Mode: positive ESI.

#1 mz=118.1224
W (<5%): 74.097 [C4H12N+ loss of C2H4O], 100.111
M (5-20%): 44.050 [C2H6N+ loss of C4H10O], 72.081 [C4H10N+ loss of C2H6O], 45.034 [C2H5O+ loss of C4H11N], 118.120
VS (>50%): 59.073, 58.065 [C3H8N+ loss of C3H8O]
Interpretation: [M+H]+ of C6H15NO, probably N,N-Diethylethanolamine, CCN(CC)CCO. Estimated probability 0.80.
Chance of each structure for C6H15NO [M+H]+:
  N,N-Diethylethanolamine, CCN(CC)CCO: 80%
  not listed: 20%

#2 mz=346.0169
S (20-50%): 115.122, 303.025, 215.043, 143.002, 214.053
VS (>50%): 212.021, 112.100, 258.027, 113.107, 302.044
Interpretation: Low-mass fragments fit 115.122 C6H15N2+, 113.107 C6H13N2+. No formula scored well. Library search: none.

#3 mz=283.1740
W (<5%): 204.133
M (5-20%): 43.018 [C2H3O+], 267.112, 170.930, 240.029, 89.086
S (20-50%): 177.087, 71.072
VS (>50%): 89.060 [C4H9O2+ loss of C8H18O5], 45.034 [C2H5O+]
Interpretation: [M+H]+ of C12H26O7; best candidate, uncertain: Hexaethylene glycol, OCCOCCOCCOCCOCCOCCO. The call may need more than this one scan. Estimated probability 0.62.
Chance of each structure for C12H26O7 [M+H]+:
  Hexaethylene glycol, OCCOCCOCCOCCOCCOCCO: 62%
  not listed: 38%

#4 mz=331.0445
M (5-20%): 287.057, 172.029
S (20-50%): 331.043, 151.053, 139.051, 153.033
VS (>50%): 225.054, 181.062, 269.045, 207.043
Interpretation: Probably not a sample metabolite as such: calcium adduct ion, CaC10H15N2O8+. This scan alone may not settle the call. Estimated probability 0.78.

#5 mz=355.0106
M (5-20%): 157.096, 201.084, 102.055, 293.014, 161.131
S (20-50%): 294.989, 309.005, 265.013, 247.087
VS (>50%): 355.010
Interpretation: Precursor loses CH2O2 to 309.005, C2H4O2 to 294.989. Low-mass fragments fit 102.055 C4H8NO2+. No formula scored well. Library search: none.

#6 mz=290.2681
M (5-20%): 118.084, 255.024, 57.069 [C4H9+], 215.091, 272.256, 56.051
S (20-50%): 58.066 [C3H8N+], 122.081 [C4H12NO3+ loss of C12H24]
VS (>50%): 242.248 [C15H32NO+ loss of CH4O2], 290.266 [C16H36NO3+ (precursor)]
Interpretation: Tentative composition C16H36NO3+. The call may need more than this one scan. Estimated probability 0.66.
Chance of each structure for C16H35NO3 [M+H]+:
  N,N-bis(2-hydroxyethyl)dodecan-1-amine oxide, CCCCCCCCCCCC[N+]([O-])(CCO)CCO: 41%
  not listed: 59%

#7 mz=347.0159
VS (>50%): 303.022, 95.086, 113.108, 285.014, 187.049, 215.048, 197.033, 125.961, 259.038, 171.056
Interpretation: Low-mass fragments fit 113.108 C6H13N2+, 95.086 C7H11+. No formula scored well. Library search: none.

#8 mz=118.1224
W (<5%): 74.097 [C4H12N+ loss of C2H4O], 45.034 [C2H5O+ loss of C4H11N]
M (5-20%): 44.050 [C2H6N+ loss of C4H10O], 100.113 [C6H14N+ loss of H2O], 118.123 [C6H16NO+ (precursor)]
S (20-50%): 72.081 [C4H10N+ loss of C2H6O]
VS (>50%): 59.073, 58.065 [C3H8N+ loss of C3H8O]
Interpretation: [M+H]+ of C6H15NO, probably N,N-Diethylethanolamine, CCN(CC)CCO. Estimated probability 0.80.
Chance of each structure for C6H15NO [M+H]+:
  N,N-Diethylethanolamine, CCN(CC)CCO: 80%
  not listed: 20%

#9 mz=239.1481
W (<5%): 222.081
M (5-20%): 43.018 [C2H3O+ loss of C8H20O5], 89.059 [C4H9O2+ loss of C6H14O4], 95.086 [C7H11+ loss of C3H12O6], 123.081 [C8H11O+ loss of C2H12O5]
VS (>50%): 45.034 [C2H5O+ loss of C8H18O5]
Interpretation: [M+H]+ of C10H22O6; best candidate, uncertain: pentaethylene glycol, OCCOCCOCCOCCOCCO. Estimated probability 0.50.
Chance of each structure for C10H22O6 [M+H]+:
  pentaethylene glycol, OCCOCCOCCOCCOCCO: 50%
  not listed: 50%

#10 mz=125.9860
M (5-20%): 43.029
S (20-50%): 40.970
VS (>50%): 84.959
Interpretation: Likely inorganic or metal-containing ion. Estimated probability 0.80.

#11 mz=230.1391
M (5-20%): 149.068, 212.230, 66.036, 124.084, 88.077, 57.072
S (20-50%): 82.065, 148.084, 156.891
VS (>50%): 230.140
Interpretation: Tentative composition C12H16N5+. The call may need more than this one scan.

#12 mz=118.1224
M (5-20%): 44.050 [C2H6N+ loss of C4H10O], 45.034 [C2H5O+ loss of C4H11N], 100.111 [C6H14N+ loss of H2O], 72.080 [C4H10N+ loss of C2H6O], 74.096 [C4H12N+ loss of C2H4O], 118.122 [C6H16NO+ (precursor)]
VS (>50%): 59.073, 58.065 [C3H8N+ loss of C3H8O]
Interpretation: [M+H]+ of C6H15NO, probably N,N-Diethylethanolamine, CCN(CC)CCO. Likely class: Organonitrogen compounds. Estimated probability 0.80.
Chance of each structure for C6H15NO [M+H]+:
  N,N-Diethylethanolamine, CCN(CC)CCO: 80%
  not listed: 20%

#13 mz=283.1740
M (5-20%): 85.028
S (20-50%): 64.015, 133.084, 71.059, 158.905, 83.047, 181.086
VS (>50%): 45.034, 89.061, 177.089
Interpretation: Low-mass fragments fit 89.061 C4H9O2+, 85.028 C4H5O2+, 45.034 C2H5O+. Often a marker: 89.061 (polyethylene glycol unit); isomers are possible. No formula scored well. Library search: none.

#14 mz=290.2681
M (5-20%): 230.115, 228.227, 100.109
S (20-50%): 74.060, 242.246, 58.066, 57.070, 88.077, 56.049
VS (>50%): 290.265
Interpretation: Ranked ion formulas (unconfirmed): C16H36NO3+ (49% of fragment height). Assuming C16H36NO3+: assigned ions: 242.246 C15H32NO+, 74.060 C3H8NO+, 58.066 C3H8N+, 57.070 C4H9+, 56.049 C3H6N+. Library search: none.

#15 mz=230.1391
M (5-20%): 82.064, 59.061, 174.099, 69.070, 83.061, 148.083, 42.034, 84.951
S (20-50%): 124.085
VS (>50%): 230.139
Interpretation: Tentative composition C12H16N5+.

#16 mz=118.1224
W (<5%): 45.034 [C2H5O+ loss of C4H11N], 74.097 [C4H12N+ loss of C2H4O]
M (5-20%): 72.081 [C4H10N+ loss of C2H6O], 44.050 [C2H6N+ loss of C4H10O], 100.111 [C6H14N+ loss of H2O], 118.122 [C6H16NO+ (precursor)]
VS (>50%): 59.073, 58.066 [C3H8N+ loss of C3H8O]
Interpretation: [M+H]+ of C6H15NO, probably N,N-Diethylethanolamine, CCN(CC)CCO. Likely class: Organonitrogen compounds. Estimated probability 0.80.
Chance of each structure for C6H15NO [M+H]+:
  N,N-Diethylethanolamine, CCN(CC)CCO: 80%
  not listed: 20%

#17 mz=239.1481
W (<5%): 133.083
M (5-20%): 99.047
S (20-50%): 89.060 [C4H9O2+ loss of C6H14O4]
VS (>50%): 45.034 [C2H5O+ loss of C8H18O5]
Interpretation: [M+H]+ of C10H22O6; best candidate, uncertain: pentaethylene glycol, OCCOCCOCCOCCOCCO. Likely class: Organooxygen compounds. Estimated probability 0.66.
Chance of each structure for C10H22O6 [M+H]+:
  pentaethylene glycol, OCCOCCOCCOCCOCCO: 66%
  not listed: 34%

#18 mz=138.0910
W (<5%): 96.078, 67.054 [C5H7+ loss of C3H5NO]
M (5-20%): 94.063, 41.039 [C3H5+ loss of C5H7NO], 95.073, 42.034 [C2H4N+ loss of C6H8O], 81.069 [C6H9+ loss of C2H3NO], 43.018 [C2H3O+ loss of C6H9N]
VS (>50%): 138.091 [C8H12NO+ (precursor)], 121.089 [C8H11N+•]
Interpretation: C8H12NO+; most likely C8H11NO as [M+H]+. No structure assigned. Estimated probability 0.72.
Chance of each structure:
  2,4,6-Trimethylpyridine 1-oxide, Cc1cc(C)[n+]([O-])c(C)c1 as [M+H]+: 25%
  1-hydroxy-2,4,5-trimethylpyridin-1-ium, Cc1cc(C)[n+](O)cc1C as [M]+: 13%
  1-hydroxy-2,3,6-trimethylpyridin-1-ium, Cc1ccc(C)[n+](O)c1C as [M]+: 9%
  1-hydroxy-2,3,4-trimethylpyridin-1-ium, Cc1cc[n+](O)c(C)c1C as [M]+: 7%
  2,3,5-trimethyl-1-oxidopyridin-1-ium, Cc1cc(C)c(C)[n+]([O-])c1 as [M+H]+: 4%
  not listed: 42%

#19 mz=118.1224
W (<5%): 74.097 [C4H12N+ loss of C2H4O]
M (5-20%): 44.050 [C2H6N+ loss of C4H10O], 72.081 [C4H10N+ loss of C2H6O], 118.121 [C6H16NO+ (precursor)]
VS (>50%): 59.073, 58.066 [C3H8N+ loss of C3H8O]
Interpretation: [M+H]+ of C6H15NO, probably N,N-Diethylethanolamine, CCN(CC)CCO. Likely class: Organonitrogen compounds. Estimated probability 0.80.
Chance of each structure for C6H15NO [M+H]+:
  N,N-Diethylethanolamine, CCN(CC)CCO: 80%
  not listed: 20%

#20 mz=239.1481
W (<5%): 168.008
M (5-20%): 84.958, 85.029 [C4H5O2+ loss of C6H18O4], 135.079 [C9H11O+ loss of CH12O5]
S (20-50%): 89.059 [C4H9O2+ from *CCOCCO]
VS (>50%): 45.034 [C2H5O+ loss of C8H18O5]
Interpretation: [M+H]+ of C10H22O6, probably pentaethylene glycol, OCCOCCOCCOCCOCCO. Likely class: Organooxygen compounds. Estimated probability 0.80.
Chance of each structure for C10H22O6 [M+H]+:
  pentaethylene glycol, OCCOCCOCCOCCOCCO: 80%
  not listed: 20%

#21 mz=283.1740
W (<5%): 149.091
M (5-20%): 147.079 [C10H11O+ loss of C2H16O6], 89.060 [C4H9O2+ from *CCOCCO], 69.070 [C5H9+]
VS (>50%): 45.034 [C2H5O+]
Interpretation: [M+H]+ of C12H26O7, probably Hexaethylene glycol, OCCOCCOCCOCCOCCOCCO. Likely class: Organooxygen compounds. Estimated probability 0.84.
Chance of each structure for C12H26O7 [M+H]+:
  Hexaethylene glycol, OCCOCCOCCOCCOCCOCCO: 84%
  not listed: 16%

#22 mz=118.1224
W (<5%): 74.097
M (5-20%): 44.050 [C2H6N+ loss of C4H10O], 100.112 [C6H14N+ loss of H2O], 72.081 [C4H10N+ loss of C2H6O], 118.123 [C6H16NO+ (precursor)], 45.034 [C2H5O+ loss of C4H11N]
VS (>50%): 59.073, 58.066 [C3H8N+ loss of C3H8O]
Interpretation: [M+H]+ of C6H15NO, probably N,N-Diethylethanolamine, CCN(CC)CCO. Likely class: Organonitrogen compounds. Estimated probability 0.80.
Chance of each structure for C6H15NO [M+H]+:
  N,N-Diethylethanolamine, CCN(CC)CCO: 80%
  not listed: 20%

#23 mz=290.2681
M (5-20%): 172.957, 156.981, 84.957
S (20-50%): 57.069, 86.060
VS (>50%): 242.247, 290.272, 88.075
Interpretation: Ranked ion formulas (unconfirmed): C16H36NO3+ (70% of fragment height). Assuming C16H36NO3+: assigned ions: 242.247 C15H32NO+, 88.075 C4H10NO+, 86.060 C4H8NO+, 57.069 C4H9+. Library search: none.

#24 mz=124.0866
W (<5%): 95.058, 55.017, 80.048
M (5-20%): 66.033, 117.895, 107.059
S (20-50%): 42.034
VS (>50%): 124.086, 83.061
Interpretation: Ion formula C6H10N3+; adduct and structure open.

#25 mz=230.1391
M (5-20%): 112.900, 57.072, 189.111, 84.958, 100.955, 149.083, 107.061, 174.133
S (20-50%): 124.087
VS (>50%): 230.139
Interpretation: Tentative composition C12H16N5+. The call may need more than this one scan.

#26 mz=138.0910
M (5-20%): 120.078, 67.053 [C5H7+ loss of C3H5NO], 96.090, 97.076, 42.035, 109.961, 95.071
S (20-50%): 69.070 [C5H9+ loss of C3H3NO]
VS (>50%): 138.090 [C8H12NO+ (precursor)], 121.089 [C8H11N+•]
Interpretation: Ion formula C8H12NO+; adduct and structure open. This scan alone may not settle the call. Estimated probability 0.97.
Chance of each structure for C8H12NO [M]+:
  1-hydroxy-3,4,5-trimethylpyridin-1-ium, Cc1c[n+](O)cc(C)c1C: 26%
  1-hydroxy-2,3,4-trimethylpyridin-1-ium, Cc1cc[n+](O)c(C)c1C: 16%
  1-hydroxy-2,3,6-trimethylpyridin-1-ium, Cc1ccc(C)[n+](O)c1C: 11%
  1-hydroxy-2,4,6-trimethylpyridin-1-ium, Cc1cc(C)[n+](O)c(C)c1: 11%
  1-hydroxy-2,4,5-trimethylpyridin-1-ium, Cc1cc(C)[n+](O)cc1C: 5%
  not listed: 31%

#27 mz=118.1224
W (<5%): 74.097 [C4H12N+ loss of C2H4O]
M (5-20%): 44.050 [C2H6N+ loss of C4H10O], 72.081 [C4H10N+ loss of C2H6O], 100.112 [C6H14N+ loss of H2O], 45.034 [C2H5O+ loss of C4H11N], 118.122 [C6H16NO+ (precursor)]
VS (>50%): 59.073, 58.065 [C3H8N+ loss of C3H8O]
Interpretation: [M+H]+ of C6H15NO, probably N,N-Diethylethanolamine, CCN(CC)CCO. Likely class: Organonitrogen compounds. Estimated probability 0.80.
Chance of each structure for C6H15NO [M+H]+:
  N,N-Diethylethanolamine, CCN(CC)CCO: 80%
  not listed: 20%

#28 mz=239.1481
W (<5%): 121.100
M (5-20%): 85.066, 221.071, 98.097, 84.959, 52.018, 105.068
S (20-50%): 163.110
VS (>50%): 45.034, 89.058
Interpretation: Ion formula C10H23O6+; adduct and structure open. This scan alone may not settle the call.

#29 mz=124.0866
M (5-20%): 107.068
S (20-50%): 83.060 [C4H7N2+ loss of C2H3N]
VS (>50%): 42.034 [C2H4N+ loss of C4H6N2], 124.086 [C6H10N3+ (precursor)]
Interpretation: [M+H]+ of C6H9N3, probably 3,3'-Iminobispropanenitrile, N#CCCNCCC#N. Likely class: Organonitrogen compounds. Estimated probability 0.72.
Chance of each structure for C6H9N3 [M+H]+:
  3,3'-Iminobispropanenitrile, N#CCCNCCC#N: 72%
  2,5-dimethylpyrimidin-4-amine, Cc1ncc(C)c(N)n1: 12%
  3-aminohexanedinitrile, N#CCCC(N)CC#N: 4%
  not listed: 12%

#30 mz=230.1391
M (5-20%): 82.064 [C5H8N+ loss of C7H8N4], 125.089, 84.959, 195.098, 189.111, 107.060 [C6H7N2+ loss of C6H9N3], 42.034 [C2H4N+ loss of C10H12N4], 110.095
S (20-50%): 124.087 [C6H10N3+ loss of C6H6N2]
VS (>50%): 230.140 [C12H16N5+ (precursor)]
Interpretation: Tentative composition C12H16N5+. The call may need more than this one scan. Estimated probability 0.79.

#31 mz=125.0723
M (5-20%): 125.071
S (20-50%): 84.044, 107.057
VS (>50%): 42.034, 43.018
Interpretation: Low-mass fragments fit 84.044 C4H6NO+, 43.018 C2H3O+, 42.034 C2H4N+. Often a marker: 84.044 (glutamate or glutamine fragment); isomers are possible. No formula scored well. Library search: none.

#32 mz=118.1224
W (<5%): 74.096
M (5-20%): 44.050 [C2H6N+ loss of C4H10O], 72.081 [C4H10N+ loss of C2H6O], 45.035, 100.112 [C6H14N+ loss of H2O], 118.121 [C6H16NO+ (precursor)]
VS (>50%): 59.073, 58.065 [C3H8N+ loss of C3H8O]
Interpretation: [M+H]+ of C6H15NO, probably N,N-Diethylethanolamine, CCN(CC)CCO. Likely class: Organonitrogen compounds. Estimated probability 0.80.
Chance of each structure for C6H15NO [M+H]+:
  N,N-Diethylethanolamine, CCN(CC)CCO: 80%
  not listed: 20%

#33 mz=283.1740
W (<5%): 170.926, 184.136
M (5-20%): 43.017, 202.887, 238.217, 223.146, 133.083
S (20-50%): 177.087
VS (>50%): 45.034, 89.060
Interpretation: Ranked ion formulas (unconfirmed): C12H27O7+ (49% of fragment height). If right, neutral C12H26O7, [M+H]+. Assuming C12H27O7+: assigned ions: 89.060 C4H9O2+, 45.034 C2H5O+, 43.017 C2H3O+. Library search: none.

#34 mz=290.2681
M (5-20%): 56.051, 122.079, 245.782, 218.108, 215.068, 101.058
S (20-50%): 88.075 [C4H10NO+], 44.048
VS (>50%): 242.246 [C15H32NO+ loss of CH4O2], 290.268 [C16H36NO3+ (precursor)]
Interpretation: Tentative composition C16H36NO3+. This scan alone may not settle the call. Estimated probability 0.81.

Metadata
Source: Homo sapiens
Mass spectrometer: 6545 Q-TOF LC/MS
Study: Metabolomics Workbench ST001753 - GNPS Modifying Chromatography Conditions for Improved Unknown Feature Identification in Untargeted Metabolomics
Keywords: GNPS
MassIVE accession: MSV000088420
